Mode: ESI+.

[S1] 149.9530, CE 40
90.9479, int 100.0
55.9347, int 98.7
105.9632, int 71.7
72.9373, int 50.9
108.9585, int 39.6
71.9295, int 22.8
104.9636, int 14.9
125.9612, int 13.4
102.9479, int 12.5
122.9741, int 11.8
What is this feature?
Likely inorganic or metal-containing ion. Estimated probability 0.80. The spectrum may be mixed. It comes off at 12.9 min.

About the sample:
Source: Mus musculus
Acquired on: Thermo Q Exactive HF hybrid Orbitrap
Genotype: wild type
Material: brown adipose tissue
Time: 2 days
Method: positive mode, BEH C18
Treatment: cold exposure 4 C
Title: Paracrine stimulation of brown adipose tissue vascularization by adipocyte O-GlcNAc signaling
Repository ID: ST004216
